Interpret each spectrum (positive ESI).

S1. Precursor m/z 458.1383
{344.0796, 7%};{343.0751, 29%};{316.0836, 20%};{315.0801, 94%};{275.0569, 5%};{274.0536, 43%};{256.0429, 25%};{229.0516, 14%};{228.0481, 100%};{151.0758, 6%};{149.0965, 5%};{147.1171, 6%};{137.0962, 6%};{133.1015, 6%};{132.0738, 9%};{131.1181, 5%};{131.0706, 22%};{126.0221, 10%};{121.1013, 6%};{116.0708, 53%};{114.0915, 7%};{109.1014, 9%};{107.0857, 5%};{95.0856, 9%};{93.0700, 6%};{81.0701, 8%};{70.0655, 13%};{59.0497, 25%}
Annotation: Best ion formula, uncertain: C22H24N3O6S+. Another ion of the same compound would help confirm this. Retention 3.6 min.
Fragment ions: 59.0497 C3H7O+; 70.0655 C4H8N+; 81.0701 C6H9+; 93.0700 C7H9+; 95.0856 C7H11+; 107.0857 C8H11+; 109.1014 C8H13+; 114.0915 C6H12NO+; 116.0708 C5H10NO2+; 126.0221 C2H8NO3S+; 131.0706 C6H11O3+; 131.1181 C6H15N2O+; 133.1015 C10H13+; 137.0962 C9H13O+; 147.1171 C11H15+; 149.0965 C10H13O+; 151.0758 C9H11O2+; 228.0481 C13H10NOS+; 256.0429 C14H10NO2S+; 274.0536 C14H12NO3S+; 315.0801 C16H15N2O3S+; 343.0751 C17H15N2O4S+

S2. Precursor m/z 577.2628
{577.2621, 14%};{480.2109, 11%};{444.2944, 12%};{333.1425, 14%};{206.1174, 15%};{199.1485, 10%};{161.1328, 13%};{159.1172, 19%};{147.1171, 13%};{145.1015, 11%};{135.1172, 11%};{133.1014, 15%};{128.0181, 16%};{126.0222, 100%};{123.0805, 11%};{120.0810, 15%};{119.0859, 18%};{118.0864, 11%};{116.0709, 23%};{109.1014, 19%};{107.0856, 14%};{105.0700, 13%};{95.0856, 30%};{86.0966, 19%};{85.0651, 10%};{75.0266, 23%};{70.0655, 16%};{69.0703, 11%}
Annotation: Ion C29H38N4NaO7+, likely [M+Na]+ of C29H38N4O7; structure open. Another ion of the same compound would help confirm this. Retention 3.7 min.
Fragment ions: 69.0703 C5H9+; 70.0655 C4H8N+; 85.0651 C5H9O+; 86.0966 C5H12N+; 95.0856 C7H11+; 105.0700 C8H9+; 107.0856 C8H11+; 109.1014 C8H13+; 116.0709 C5H10NO2+; 118.0864 C5H12NO2+; 119.0859 C9H11+; 120.0810 C8H10N+; 123.0805 C8H11O+; 133.1014 C10H13+; 135.1172 C10H15+; 145.1015 C11H13+; 147.1171 C11H15+; 159.1172 C12H15+; 161.1328 C12H17+; 199.1485 C15H19+; 206.1174 C12H16NO2+; 333.1425 C15H22N2NaO5+; 480.2109 C24H31N3NaO6+; 577.2621 precursor

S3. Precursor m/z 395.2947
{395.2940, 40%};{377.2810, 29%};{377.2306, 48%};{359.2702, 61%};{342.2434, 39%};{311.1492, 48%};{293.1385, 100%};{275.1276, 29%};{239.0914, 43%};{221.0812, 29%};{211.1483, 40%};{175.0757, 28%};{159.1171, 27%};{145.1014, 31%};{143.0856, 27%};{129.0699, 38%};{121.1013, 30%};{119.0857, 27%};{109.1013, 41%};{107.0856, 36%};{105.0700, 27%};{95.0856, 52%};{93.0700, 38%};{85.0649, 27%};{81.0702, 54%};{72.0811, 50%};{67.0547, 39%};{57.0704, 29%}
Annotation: Small ions: 159.1171 C12H15+, 145.1014 C11H13+, 143.0856 C11H11+, 129.0699 C10H9+, 119.0857 C9H11+, 109.1013 C8H13+, 107.0856 C8H11+, 105.0700 C8H9+, 95.0856 C7H11+, 93.0700 C7H9+, 85.0649 C5H9O+, 81.0702 C6H9+, 72.0811 C4H10N+, 67.0547 C5H7+, 57.0704 C4H9+. Retention 3.5 min.

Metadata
Organism or sample type: Mus musculus
Mass spectrometer: Q Exactive
Method: C18 positive mode DDA Q Exactive
Material: feces
Dataset: Maternal Infant Mouse Antibiotics
